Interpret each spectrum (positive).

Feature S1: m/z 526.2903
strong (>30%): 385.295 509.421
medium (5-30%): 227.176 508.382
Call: Ion formula probably C27H45NO7P+. This scan alone may not settle the call. Much of the strong signal is not assigned to this ion. tR 933 s.

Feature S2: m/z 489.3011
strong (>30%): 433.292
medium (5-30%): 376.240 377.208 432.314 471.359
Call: Ion formula probably C29H44O4P+. What was isolated is the M+2 isotope of that ion. tR 937 s.

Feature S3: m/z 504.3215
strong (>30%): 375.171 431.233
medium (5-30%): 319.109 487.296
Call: Ion formula probably C29H47NO4P+. tR 938 s.
Structure candidates for C29H43O4P [M+NH4]+, most likely first: CC(C)(C)c1cc2c(c(C(C)(C)C)c1)OP(=O)(O)Oc1c(cc(C(C)(C)C)cc1C(C)(C)C)C2: 0.47; none of these: 0.53
Peak assignments: 319.109 C17H20O4P+; 375.171 C21H28O4P+; 431.233 C25H36O4P+; 487.296 C29H44O4P+

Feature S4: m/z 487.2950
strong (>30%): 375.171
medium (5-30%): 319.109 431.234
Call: [M+H]+ of C29H43O4P; best candidate, uncertain: CC(C)(C)c1cc2c(c(C(C)(C)C)c1)OP(=O)(O)Oc1c(cc(C(C)(C)C)cc1C(C)(C)C)C2. Class: Organic phosphoric acids and derivatives. tR 938 s.
Structure candidates for C29H43O4P [M+H]+, most likely first: CC(C)(C)c1cc2c(c(C(C)(C)C)c1)OP(=O)(O)Oc1c(cc(C(C)(C)C)cc1C(C)(C)C)C2: 0.53; CC(C)(C)c1ccc2c(C(C)(C)C)c1Cc1c(C(C)(C)C)ccc(c1C(C)(C)C)OP(=O)(O)O2: 0.04; COP1(=O)Oc2c(cc(C(C)(C)C)cc2C(C)(C)C)-c2cc(C(C)(C)C)cc(C(C)(C)C)c2O1: 0.04; CC(C)(C)c1cc2c(c(C(C)(C)C)c1)Cc1c(cc(C(C)(C)C)cc1C(C)(C)C)OP(=O)(O)O2: 0.04; none of these: 0.35
Peak assignments: 319.109 C17H20O4P+; 375.171 C21H28O4P+; 431.234 C25H36O4P+

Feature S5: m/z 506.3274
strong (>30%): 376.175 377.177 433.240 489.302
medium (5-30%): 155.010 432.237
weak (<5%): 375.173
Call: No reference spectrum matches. Tentative formulas, best first: C23H49NNaO9+ (49% of fragment height). Losses from the precursor: NH3 to 489.302. tR 947 s.

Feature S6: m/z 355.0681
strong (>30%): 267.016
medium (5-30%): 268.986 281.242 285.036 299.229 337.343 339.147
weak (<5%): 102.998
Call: Likely siloxane background ion. This scan alone may not settle the call. tR 949 s.

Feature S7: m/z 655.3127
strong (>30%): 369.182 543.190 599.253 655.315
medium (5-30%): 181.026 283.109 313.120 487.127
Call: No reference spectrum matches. Tentative formulas, best first: C40H44N2NaO5+ (100% of fragment height). Losses from the precursor: C4H8 to 599.253. tR 952 s.

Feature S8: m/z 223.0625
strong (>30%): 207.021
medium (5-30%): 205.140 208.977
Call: Likely siloxane background ion. This scan alone may not settle the call. tR 955 s.

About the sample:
Organism: Homo sapiens
Instrument: LTQ Orbitrap Velos
Method: lipidomics, positive mode
Material: Calu-3 2B4 cells
Time: 24 hours
Treatment: mock infection
Study: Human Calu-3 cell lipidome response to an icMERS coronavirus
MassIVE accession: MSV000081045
